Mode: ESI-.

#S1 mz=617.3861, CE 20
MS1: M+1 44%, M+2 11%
119.045 3
145.028 41 C9H5O2-
146.032 3
163.039 2
453.327 2 C26H45O6-
497.332 2 C31H45O5-
498.342 2
617.385 100 C39H53O6- (precursor)
Interpretation: Tentatively 3-O-E-p-coumaroyl alphitolic acid, C=C(C)C1CCC2(C(=O)O)CCC3(C)C(CCC4C5(C)CC(O)C(OC(=O)C=Cc6ccc(O)cc6)C(C)(C)C5CCC43C)C12 or a related isomer (C39H54O6, [M-H]-). Class: Prenol lipids. Retention time: 2.1 min.
Ranked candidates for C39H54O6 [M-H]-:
- 3-O-cis-Coumaroylmaslinic acid, CC1(C)CCC2(C(=O)O)CCC3(C)C(=CCC4C5(C)CC(O)C(OC(=O)C=Cc6ccc(O)cc6)C(C)(C)C5CCC43C)C2C1 (0.18)
- CC1CCC2(C(=O)O)CCC3(C)C(=CCC4C5(C)CC(O)C(OC(=O)C=Cc6ccc(O)cc6)C(C)(C)C5CCC43C)C2C1C (0.17)
- 3-O-E-p-coumaroyl alphitolic acid, C=C(C)C1CCC2(C(=O)O)CCC3(C)C(CCC4C5(C)CC(O)C(OC(=O)C=Cc6ccc(O)cc6)C(C)(C)C5CCC43C)C12 (0.09)
- CC1CC(C(=O)O)C2CCC3(C)C(=CCC4C5(C)CC(O)C(OC(=O)C=Cc6ccc(O)cc6)C(C)(C)C5CCC43C)C2C1C (0.08)
- other (0.48)

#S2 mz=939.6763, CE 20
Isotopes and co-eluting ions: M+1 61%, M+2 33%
469.281 8
469.337 100 C30H45O4-
470.311 8
470.343 22
471.357 6
895.142 6
Interpretation: Tentatively Gypsogenin, CC1(C)CCC2(C(=O)O)CCC3(C)C(=CCC4C5(C)CCC(O)C(C)(C=O)C5CCC43C)C2C1 (C30H46O4, [2M-H]-). This ion alone may not settle the call. Retention time: 2.0 min.

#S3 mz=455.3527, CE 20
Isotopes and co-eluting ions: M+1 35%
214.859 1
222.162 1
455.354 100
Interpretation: Ion formula probably C30H47O3-. A better scan would help confirm this. Retention time: 2.2 min.

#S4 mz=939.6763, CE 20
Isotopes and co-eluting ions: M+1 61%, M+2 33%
447.091 6
469.331 100 C30H45O4-
469.386 7
470.311 8
470.334 35
471.344 17 C30H47O4-
Interpretation: Tentatively Gypsogenin, CC1(C)CCC2(C(=O)O)CCC3(C)C(=CCC4C5(C)CCC(O)C(C)(C=O)C5CCC43C)C2C1 (C30H46O4, [2M-H]-). This ion alone may not settle the call. Retention time: 2.0 min.

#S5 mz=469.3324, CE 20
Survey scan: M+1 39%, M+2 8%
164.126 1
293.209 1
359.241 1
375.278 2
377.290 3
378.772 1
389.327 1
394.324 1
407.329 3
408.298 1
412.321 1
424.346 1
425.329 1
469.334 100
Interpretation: Composition C30H45O4-; not identified further. A better scan would help confirm this. Retention time: 2.1 min.

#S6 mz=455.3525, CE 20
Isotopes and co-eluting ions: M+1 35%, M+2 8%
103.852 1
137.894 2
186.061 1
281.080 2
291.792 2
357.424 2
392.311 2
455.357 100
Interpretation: Ion formula probably C30H47O3-. Retention time: 2.2 min.

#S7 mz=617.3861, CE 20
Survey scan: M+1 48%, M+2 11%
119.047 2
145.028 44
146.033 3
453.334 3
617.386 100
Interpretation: Composition C39H53O6-; not identified further. A better scan would help confirm this. Retention time: 2.2 min.

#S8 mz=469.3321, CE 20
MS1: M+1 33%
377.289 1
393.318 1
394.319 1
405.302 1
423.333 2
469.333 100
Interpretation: Composition C30H45O4-; not identified further. Retention time: 2.0 min.

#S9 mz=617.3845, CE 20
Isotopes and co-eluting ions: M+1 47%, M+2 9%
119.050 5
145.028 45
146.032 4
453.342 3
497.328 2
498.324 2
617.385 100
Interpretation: Composition C39H53O6-; not identified further. A better scan would help confirm this. Retention time: 2.1 min.

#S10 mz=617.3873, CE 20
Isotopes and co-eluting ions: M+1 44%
119.038 4
119.053 3
145.029 43 C9H5O2-
145.096 3
146.030 5
453.339 2 C30H45O3-
498.346 2
573.395 3 C38H53O4- (loss of CO2)
617.385 100 C39H53O6- (precursor)
Interpretation: Tentatively 3-O-E-p-coumaroyl alphitolic acid, C=C(C)C1CCC2(C(=O)O)CCC3(C)C(CCC4C5(C)CC(O)C(OC(=O)C=Cc6ccc(O)cc6)C(C)(C)C5CCC43C)C12 or a related isomer (C39H54O6, [M-H]-). Class: Prenol lipids. Retention time: 2.1 min.
Ranked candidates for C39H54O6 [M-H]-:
- 3-O-cis-Coumaroylmaslinic acid, CC1(C)CCC2(C(=O)O)CCC3(C)C(=CCC4C5(C)CC(O)C(OC(=O)C=Cc6ccc(O)cc6)C(C)(C)C5CCC43C)C2C1 (0.18)
- CC1CCC2(C(=O)O)CCC3(C)C(=CCC4C5(C)CC(O)C(OC(=O)C=Cc6ccc(O)cc6)C(C)(C)C5CCC43C)C2C1C (0.17)
- 3-O-E-p-coumaroyl alphitolic acid, C=C(C)C1CCC2(C(=O)O)CCC3(C)C(CCC4C5(C)CC(O)C(OC(=O)C=Cc6ccc(O)cc6)C(C)(C)C5CCC43C)C12 (0.09)
- CC1CC(C(=O)O)C2CCC3(C)C(=CCC4C5(C)CC(O)C(OC(=O)C=Cc6ccc(O)cc6)C(C)(C)C5CCC43C)C2C1C (0.08)
- other (0.48)

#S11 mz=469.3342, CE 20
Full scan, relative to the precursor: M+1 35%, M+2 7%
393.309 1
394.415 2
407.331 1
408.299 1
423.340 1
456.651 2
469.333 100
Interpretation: Composition C30H45O4-; not identified further. A better scan would help confirm this. Retention time: 2.1 min.

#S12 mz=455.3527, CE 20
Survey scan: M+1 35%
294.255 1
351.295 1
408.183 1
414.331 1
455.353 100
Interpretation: Ion formula probably C30H47O3-. Retention time: 2.2 min.

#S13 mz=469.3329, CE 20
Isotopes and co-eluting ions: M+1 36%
363.279 1
377.290 1 C27H37O- (loss of C3H8O3)
393.317 1 C28H41O- (loss of C2H4O3)
394.313 1
405.312 1
407.303 1
423.316 1
469.332 100 C30H45O4- (precursor)
Interpretation: Composition C30H45O4-; not identified further. A better scan would help confirm this. Retention time: 2.0 min.

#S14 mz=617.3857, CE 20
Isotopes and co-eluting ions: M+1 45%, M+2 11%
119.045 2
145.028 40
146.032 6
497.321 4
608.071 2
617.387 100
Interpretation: Composition C39H53O6-; not identified further. A better scan would help confirm this. Retention time: 2.2 min.

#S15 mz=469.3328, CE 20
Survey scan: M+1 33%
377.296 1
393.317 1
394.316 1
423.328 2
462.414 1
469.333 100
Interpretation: Composition C30H45O4-; not identified further. Retention time: 2.0 min.

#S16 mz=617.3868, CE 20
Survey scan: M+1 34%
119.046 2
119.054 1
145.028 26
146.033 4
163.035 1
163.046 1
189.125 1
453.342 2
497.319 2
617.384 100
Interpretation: Composition C39H53O6-; not identified further. A better scan would help confirm this. Retention time: 2.1 min.

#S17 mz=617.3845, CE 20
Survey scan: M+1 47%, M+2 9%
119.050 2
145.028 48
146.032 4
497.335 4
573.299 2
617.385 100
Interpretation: Composition C39H53O6-; not identified further. A better scan would help confirm this. Retention time: 2.1 min.

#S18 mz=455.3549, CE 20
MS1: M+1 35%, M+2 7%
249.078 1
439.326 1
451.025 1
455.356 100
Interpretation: Ion formula probably C30H47O3-. A better scan would help confirm this. Retention time: 2.3 min.

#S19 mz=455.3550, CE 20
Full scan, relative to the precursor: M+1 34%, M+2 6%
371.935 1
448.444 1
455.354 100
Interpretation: Ion formula probably C30H47O3-. This ion alone may not settle the call. Retention time: 2.3 min.

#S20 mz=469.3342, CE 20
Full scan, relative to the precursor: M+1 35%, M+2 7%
298.813 1
372.172 1
393.303 5 C24H41O4- (loss of C6H4)
423.344 2
424.338 1
469.335 100 C30H45O4- (precursor)
Interpretation: Ion formula probably C30H45O4-. A better scan would help confirm this. Retention time: 2.1 min.

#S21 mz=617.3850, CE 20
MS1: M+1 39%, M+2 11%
119.048 7
145.030 49 C9H5O2-
146.031 5
163.041 3 C9H7O3-
448.176 2
497.367 2 C32H49O4-
498.221 3
617.389 100 C39H53O6- (precursor)
Interpretation: C39H53O6-; most likely C39H54O6 as [M-H]-. No structure assigned. A better scan would help confirm this. Retention time: 2.1 min.
Ranked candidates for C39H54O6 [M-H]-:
- 3-O-cis-Coumaroylmaslinic acid, CC1(C)CCC2(C(=O)O)CCC3(C)C(=CCC4C5(C)CC(O)C(OC(=O)C=Cc6ccc(O)cc6)C(C)(C)C5CCC43C)C2C1 (0.11)
- 3-O-E-p-coumaroyl alphitolic acid, C=C(C)C1CCC2(C(=O)O)CCC3(C)C(CCC4C5(C)CC(O)C(OC(=O)C=Cc6ccc(O)cc6)C(C)(C)C5CCC43C)C12 (0.08)
- 2-O-E-p-coumaroyl alphitolic acid, C=C(C)C1CCC2(C(=O)O)CCC3(C)C(CCC4C5(C)CC(OC(=O)C=Cc6ccc(O)cc6)C(O)C(C)(C)C5CCC43C)C12 (0.04)
- other (0.77)

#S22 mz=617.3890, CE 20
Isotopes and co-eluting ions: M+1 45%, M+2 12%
145.029 61 C9H5O2-
146.032 7
497.316 5
617.384 100 C39H53O6- (precursor)
Interpretation: Tentatively 3-O-E-p-coumaroyl alphitolic acid, C=C(C)C1CCC2(C(=O)O)CCC3(C)C(CCC4C5(C)CC(O)C(OC(=O)C=Cc6ccc(O)cc6)C(C)(C)C5CCC43C)C12 or a related isomer (C39H54O6, [M-H]-). Class: Prenol lipids. Retention time: 2.2 min.
Ranked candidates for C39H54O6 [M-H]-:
- 3-O-cis-Coumaroylmaslinic acid, CC1(C)CCC2(C(=O)O)CCC3(C)C(=CCC4C5(C)CC(O)C(OC(=O)C=Cc6ccc(O)cc6)C(C)(C)C5CCC43C)C2C1 (0.18)
- CC1CCC2(C(=O)O)CCC3(C)C(=CCC4C5(C)CC(O)C(OC(=O)C=Cc6ccc(O)cc6)C(C)(C)C5CCC43C)C2C1C (0.17)
- 3-O-E-p-coumaroyl alphitolic acid, C=C(C)C1CCC2(C(=O)O)CCC3(C)C(CCC4C5(C)CC(O)C(OC(=O)C=Cc6ccc(O)cc6)C(C)(C)C5CCC43C)C12 (0.09)
- CC1CC(C(=O)O)C2CCC3(C)C(=CCC4C5(C)CC(O)C(OC(=O)C=Cc6ccc(O)cc6)C(C)(C)C5CCC43C)C2C1C (0.08)
- other (0.48)

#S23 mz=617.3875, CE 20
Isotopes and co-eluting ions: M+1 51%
119.051 2 C8H7O-
145.028 37 C9H5O2-
146.031 6
497.339 5 C35H45O2-
573.419 2
617.386 100 C39H53O6- (precursor)
Interpretation: Tentatively 3-O-E-p-coumaroyl alphitolic acid, C=C(C)C1CCC2(C(=O)O)CCC3(C)C(CCC4C5(C)CC(O)C(OC(=O)C=Cc6ccc(O)cc6)C(C)(C)C5CCC43C)C12 or a related isomer (C39H54O6, [M-H]-). Class: Prenol lipids. Retention time: 2.1 min.
Ranked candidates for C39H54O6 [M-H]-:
- 3-O-cis-Coumaroylmaslinic acid, CC1(C)CCC2(C(=O)O)CCC3(C)C(=CCC4C5(C)CC(O)C(OC(=O)C=Cc6ccc(O)cc6)C(C)(C)C5CCC43C)C2C1 (0.18)
- CC1CCC2(C(=O)O)CCC3(C)C(=CCC4C5(C)CC(O)C(OC(=O)C=Cc6ccc(O)cc6)C(C)(C)C5CCC43C)C2C1C (0.17)
- 3-O-E-p-coumaroyl alphitolic acid, C=C(C)C1CCC2(C(=O)O)CCC3(C)C(CCC4C5(C)CC(O)C(OC(=O)C=Cc6ccc(O)cc6)C(C)(C)C5CCC43C)C12 (0.09)
- CC1CC(C(=O)O)C2CCC3(C)C(=CCC4C5(C)CC(O)C(OC(=O)C=Cc6ccc(O)cc6)C(C)(C)C5CCC43C)C2C1C (0.08)
- other (0.48)

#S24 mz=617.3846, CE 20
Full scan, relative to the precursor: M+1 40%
118.046 2
145.028 39 C9H5O2-
146.033 4
162.038 2
163.052 2
453.342 2 C30H45O3-
469.319 3
617.383 100 C39H53O6- (precursor)
Interpretation: C39H53O6-; most likely C39H54O6 as [M-H]-. No structure assigned. A better scan would help confirm this. Retention time: 2.0 min.
Ranked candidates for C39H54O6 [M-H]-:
- 3-O-cis-Coumaroylmaslinic acid, CC1(C)CCC2(C(=O)O)CCC3(C)C(=CCC4C5(C)CC(O)C(OC(=O)C=Cc6ccc(O)cc6)C(C)(C)C5CCC43C)C2C1 (0.11)
- 3-O-E-p-coumaroyl alphitolic acid, C=C(C)C1CCC2(C(=O)O)CCC3(C)C(CCC4C5(C)CC(O)C(OC(=O)C=Cc6ccc(O)cc6)C(C)(C)C5CCC43C)C12 (0.08)
- 2-O-E-p-coumaroyl alphitolic acid, C=C(C)C1CCC2(C(=O)O)CCC3(C)C(CCC4C5(C)CC(OC(=O)C=Cc6ccc(O)cc6)C(O)C(C)(C)C5CCC43C)C12 (0.04)
- other (0.77)

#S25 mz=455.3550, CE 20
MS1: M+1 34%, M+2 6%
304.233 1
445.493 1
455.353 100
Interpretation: Ion formula probably C30H47O3-. This ion alone may not settle the call. Retention time: 2.3 min.

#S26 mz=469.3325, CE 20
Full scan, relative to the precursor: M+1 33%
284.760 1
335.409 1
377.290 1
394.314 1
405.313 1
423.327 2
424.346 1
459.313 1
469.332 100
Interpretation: Ion formula probably C30H45O4-. Retention time: 2.0 min.

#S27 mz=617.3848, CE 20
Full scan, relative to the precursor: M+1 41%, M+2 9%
119.050 4 C8H7O-
145.030 47 C9H5O2-
146.035 5
497.332 3 C31H45O5-
617.387 100 C39H53O6- (precursor)
Interpretation: Tentatively 3-O-E-p-coumaroyl alphitolic acid, C=C(C)C1CCC2(C(=O)O)CCC3(C)C(CCC4C5(C)CC(O)C(OC(=O)C=Cc6ccc(O)cc6)C(C)(C)C5CCC43C)C12 or a related isomer (C39H54O6, [M-H]-). Class: Prenol lipids. Retention time: 2.1 min.
Ranked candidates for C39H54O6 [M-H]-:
- 3-O-cis-Coumaroylmaslinic acid, CC1(C)CCC2(C(=O)O)CCC3(C)C(=CCC4C5(C)CC(O)C(OC(=O)C=Cc6ccc(O)cc6)C(C)(C)C5CCC43C)C2C1 (0.18)
- CC1CCC2(C(=O)O)CCC3(C)C(=CCC4C5(C)CC(O)C(OC(=O)C=Cc6ccc(O)cc6)C(C)(C)C5CCC43C)C2C1C (0.17)
- 3-O-E-p-coumaroyl alphitolic acid, C=C(C)C1CCC2(C(=O)O)CCC3(C)C(CCC4C5(C)CC(O)C(OC(=O)C=Cc6ccc(O)cc6)C(C)(C)C5CCC43C)C12 (0.09)
- CC1CC(C(=O)O)C2CCC3(C)C(=CCC4C5(C)CC(O)C(OC(=O)C=Cc6ccc(O)cc6)C(C)(C)C5CCC43C)C2C1C (0.08)
- other (0.48)

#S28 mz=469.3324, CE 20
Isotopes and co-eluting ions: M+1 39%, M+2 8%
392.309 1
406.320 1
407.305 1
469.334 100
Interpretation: Ion formula probably C30H45O4-. A better scan would help confirm this. Retention time: 2.1 min.

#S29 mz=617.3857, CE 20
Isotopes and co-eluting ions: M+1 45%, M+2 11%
119.048 4
145.029 42 C9H5O2-
146.031 2
146.039 2
163.043 4
453.348 2
497.327 4
617.386 100 C39H53O6- (precursor)
Interpretation: C39H53O6-; most likely C39H54O6 as [M-H]-. No structure assigned. A better scan would help confirm this. Retention time: 2.2 min.
Ranked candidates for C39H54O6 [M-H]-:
- 3-O-cis-Coumaroylmaslinic acid, CC1(C)CCC2(C(=O)O)CCC3(C)C(=CCC4C5(C)CC(O)C(OC(=O)C=Cc6ccc(O)cc6)C(C)(C)C5CCC43C)C2C1 (0.11)
- 3-O-E-p-coumaroyl alphitolic acid, C=C(C)C1CCC2(C(=O)O)CCC3(C)C(CCC4C5(C)CC(O)C(OC(=O)C=Cc6ccc(O)cc6)C(C)(C)C5CCC43C)C12 (0.08)
- 2-O-E-p-coumaroyl alphitolic acid, C=C(C)C1CCC2(C(=O)O)CCC3(C)C(CCC4C5(C)CC(OC(=O)C=Cc6ccc(O)cc6)C(O)C(C)(C)C5CCC43C)C12 (0.04)
- other (0.77)

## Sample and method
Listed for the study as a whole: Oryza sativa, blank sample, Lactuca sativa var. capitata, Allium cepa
Acquired on: Waters Xevo G2 Q-Tof
Sample metadata: tissue: pericarp; organism: Malus domestica
Project: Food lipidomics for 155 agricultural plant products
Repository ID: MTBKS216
